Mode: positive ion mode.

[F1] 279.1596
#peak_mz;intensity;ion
57.070;5;C4H9+
149.024;100;C8H5O3+
167.034;5;C8H7O4+
180.904;4;
Identity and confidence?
[M+H]+ of C16H22O4; best candidate, uncertain: MEHP, CCCCC(CC)COC(=O)c1ccccc1C(=O)O. Likely class: Benzene and substituted derivatives.
Ranked candidates for C16H22O4 [M+H]+: 0.66 MEHP, CCCCC(CC)COC(=O)c1ccccc1C(=O)O; 0.04 Octyl hydrogen phthalate, CCCCCCCCOC(=O)c1ccccc1C(=O)O; 0.30 other

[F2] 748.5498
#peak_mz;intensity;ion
184.074;100;C5H15NO4P+
336.981;3;
682.294;3;
Identity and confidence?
Probably PS O-34:1, C40H78NO9P, as [M+H]+.

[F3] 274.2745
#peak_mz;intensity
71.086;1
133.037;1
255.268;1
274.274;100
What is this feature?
The ion is C16H36NO2+.

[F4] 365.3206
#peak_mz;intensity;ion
81.070;12;C6H9+
157.101;29;C12H13+
159.116;2;C12H15+
171.118;3;C13H15+
183.117;3;C14H15+
197.132;2;C15H17+
203.053;7;
204.932;2;
211.148;4;C16H19+
225.164;3;C17H21+
239.179;3;C18H23+
253.195;2;C19H25+
321.818;2;
365.321;100;precursor
Identity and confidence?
Tentative composition C27H41+. The call may need more than this one scan.

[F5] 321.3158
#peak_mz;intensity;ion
69.070;18;C5H9+
81.070;8;C6H9+
83.086;19;C6H11+
95.086;8;C7H11+
97.101;28;C7H13+
109.101;9;C8H13+
111.117;7;C8H15+
123.116;7;C9H15+
137.132;6;C10H17+
237.744;5;
280.011;5;
297.242;5;
303.306;18;C22H39+
321.315;100;precursor
Annotation?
Probably FA 22:1, C22H42O2, as [M+H-H2O]+.

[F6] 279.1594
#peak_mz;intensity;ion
57.070;5;C4H9+
149.024;100;C8H5O3+
167.034;3;
180.904;4;
What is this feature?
[M+H]+ of C16H22O4; best candidate, uncertain: MEHP, CCCCC(CC)COC(=O)c1ccccc1C(=O)O. Likely class: Benzene and substituted derivatives.
Ranked candidates for C16H22O4 [M+H]+: 0.66 MEHP, CCCCC(CC)COC(=O)c1ccccc1C(=O)O; 0.04 Octyl hydrogen phthalate, CCCCCCCCOC(=O)c1ccccc1C(=O)O; 0.30 other

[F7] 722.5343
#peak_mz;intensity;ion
184.074;100;C5H15NO4P+
Annotation?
Tentatively the lipid PC O-30:1;O2 (C38H76NO9P, [M+H]+).

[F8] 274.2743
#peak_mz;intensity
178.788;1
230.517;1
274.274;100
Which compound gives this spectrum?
The ion is C16H36NO2+. A better scan would help confirm this.

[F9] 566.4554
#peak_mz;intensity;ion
104.107;100;C5H14NO+
184.074;5;C5H15NO4P+
566.456;46;precursor
Which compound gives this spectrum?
Probably LPC O-22:0, C30H64NO6P, as [M+H]+.

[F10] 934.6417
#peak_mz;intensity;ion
219.175;8;C15H23O+
312.138;4;
415.176;88;C23H27O7+
471.238;72;C27H35O7+
527.301;100;C31H43O7+
554.032;4;
563.226;27;
581.238;32;C32H37O10+
583.362;19;C35H51O7+
619.292;26;
637.299;20;
639.427;8;C39H59O7+
675.354;24;
731.417;23;
Which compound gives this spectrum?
[M+NH4]+ of C56H84O10; best candidate, uncertain: CC(C)(C)c1cc(CCC(=O)OCC(CO)(COC(=O)CCc2cc(C(C)(C)C)c(O)c(C(C)(C)C)c2)COC(=O)CCc2cc(C(C)(C)C)c(O)c(C(C)(C)C)c2)cc(C(C)(C)C)c1O.
Ranked candidates for C56H84O10 [M+NH4]+: 0.70 CC(C)(C)c1cc(CCC(=O)OCC(CO)(COC(=O)CCc2cc(C(C)(C)C)c(O)c(C(C)(C)C)c2)COC(=O)CCc2cc(C(C)(C)C)c(O)c(C(C)(C)C)c2)cc(C(C)(C)C)c1O; 0.30 other

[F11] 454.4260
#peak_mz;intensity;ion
57.070;9;C4H9+
71.086;17;C5H11+
85.101;10;C6H13+
138.128;18;C9H16N+
166.123;80;C10H16NO+
184.133;100;C10H18NO2+
268.301;10;C18H38N+
270.316;15;C18H40N+
436.416;89;C28H54NO2+
454.429;3;precursor
What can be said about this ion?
[M+H]+ of C28H55NO3; a weak lead is 10-(octadecylamino)-10-oxodecanoic acid, CCCCCCCCCCCCCCCCCCNC(=O)CCCCCCCCC(=O)O or something close to it. Likely class: Fatty Acyls.
Ranked candidates for C28H55NO3 [M+H]+: 0.70 10-(octadecylamino)-10-oxodecanoic acid, CCCCCCCCCCCCCCCCCCNC(=O)CCCCCCCCC(=O)O; 0.30 other

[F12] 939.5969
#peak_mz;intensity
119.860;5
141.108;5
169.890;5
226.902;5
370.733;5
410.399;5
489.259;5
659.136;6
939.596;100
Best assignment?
Tentative composition C56H84NaO10+. This ion alone may not settle the call.

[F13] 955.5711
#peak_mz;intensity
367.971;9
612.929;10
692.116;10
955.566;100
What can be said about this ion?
Tentative composition C56H84KO10+. This ion alone may not settle the call.

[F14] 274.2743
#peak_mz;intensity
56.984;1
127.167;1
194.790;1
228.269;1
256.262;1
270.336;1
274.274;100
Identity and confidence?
Tentative composition C16H36NO2+.

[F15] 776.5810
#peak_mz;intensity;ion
184.074;100;C5H15NO4P+
What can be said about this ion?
Tentatively the lipid PC O-34:2;O2 (C42H82NO9P, [M+H]+).

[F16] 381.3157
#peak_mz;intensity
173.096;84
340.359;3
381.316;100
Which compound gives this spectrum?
Ranked ion formulas (unconfirmed): C27H41O+ (score 0.80, explains 59%).

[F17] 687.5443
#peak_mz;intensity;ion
59.049;4;
184.073;100;C5H15NO4P+
What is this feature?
Probably SM 33:2;O2, C38H75N2O6P, as [M+H]+.

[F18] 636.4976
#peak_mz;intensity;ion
184.074;100;C5H15NO4P+
Annotation?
Likely formula C34H70NO7P ([M+H]+, ion C34H71NO7P+).

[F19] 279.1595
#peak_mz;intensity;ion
57.070;5;C4H9+
149.024;100;C8H5O3+
180.904;3;
What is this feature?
Likely formula C16H22O4 ([M+H]+, ion C16H23O4+). Likely class: Benzene and substituted derivatives.
Ranked candidates for C16H22O4 [M+H]+: 0.30 Dibutyl phthalate, CCCCOC(=O)c1ccccc1C(=O)OCCCC; 0.10 Diisobutyl phthalate, CC(C)COC(=O)c1ccccc1C(=O)OCC(C)C; 0.09 Octyl hydrogen phthalate, CCCCCCCCOC(=O)c1ccccc1C(=O)O; 0.51 other

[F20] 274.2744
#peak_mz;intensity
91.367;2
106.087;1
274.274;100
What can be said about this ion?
Tentative composition C16H36NO2+. A better scan would help confirm this.

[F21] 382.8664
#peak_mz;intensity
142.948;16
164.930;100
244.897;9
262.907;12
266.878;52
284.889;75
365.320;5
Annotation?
Likely inorganic or metal-containing ion.

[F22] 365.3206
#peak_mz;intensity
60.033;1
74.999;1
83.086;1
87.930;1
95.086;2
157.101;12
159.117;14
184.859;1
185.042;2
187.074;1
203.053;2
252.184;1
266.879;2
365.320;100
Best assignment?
Ranked ion formulas (unconfirmed): C27H41+ (score 0.51, explains 47%). Assuming C27H41+: assigned ions: 159.117 C12H15+, 157.101 C12H13+, 95.086 C7H11+, 83.086 C6H11+.

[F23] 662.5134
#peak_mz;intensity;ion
184.074;100;C5H15NO4P+
Which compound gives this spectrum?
Tentatively the lipid LPC 28:1 (C36H72NO7P, [M+H]+).

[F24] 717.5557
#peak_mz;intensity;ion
184.074;100;C5H15NO4P+
Identity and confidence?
Likely formula C39H77N2O7P ([M+H]+, ion C39H78N2O7P+).

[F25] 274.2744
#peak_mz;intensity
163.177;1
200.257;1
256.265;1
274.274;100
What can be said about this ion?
Tentative composition C16H36NO2+.

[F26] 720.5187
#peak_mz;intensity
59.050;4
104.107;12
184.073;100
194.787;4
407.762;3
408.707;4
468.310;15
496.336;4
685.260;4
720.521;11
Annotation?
Ranked ion formulas (unconfirmed): C38H75NO9P+ (score 0.69, explains 66%). If right, neutral C38H74NO9P, [M+H]+. Assuming C38H75NO9P+: main product ions: 468.310 C22H47NO7P+, 184.073 C5H15NO4P+, 104.107 C5H14NO+.

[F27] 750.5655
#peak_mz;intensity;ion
184.073;100;C5H15NO4P+
750.556;4;
What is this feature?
Likely formula C40H80NO9P ([M+H]+, ion C40H81NO9P+). Likely class: Glycerophospholipids.

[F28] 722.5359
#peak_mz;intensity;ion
184.074;100;C5H15NO4P+
526.770;4;
Annotation?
Probably PS O-32:0, C38H76NO9P, as [M+H]+.

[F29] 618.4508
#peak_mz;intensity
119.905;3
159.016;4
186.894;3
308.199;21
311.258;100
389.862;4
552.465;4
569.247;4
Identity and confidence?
Ranked ion formulas (unconfirmed): C33H65NO7P+ (score 0.50, explains 71%). If right, neutral C33H64NO7P, [M+H]+. Assuming C33H65NO7P+: fragment formulas: 311.258 C19H35O3+, 308.199 C14H31NO4P+.

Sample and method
Organism: Homo sapiens
Instrument: Thermo Q Exactive Orbitrap
Run details: extract: butanol-methanol 1:1; material: prostate cancer cells; genotype: THEM6 knockout 1 (CRISPR); strain: 22Rv1; chromatography: Reversed phase; Acquity CSH C18 (100 x 2.1mm, 1.7um); condition: 22rv1_T6_KO1
Title: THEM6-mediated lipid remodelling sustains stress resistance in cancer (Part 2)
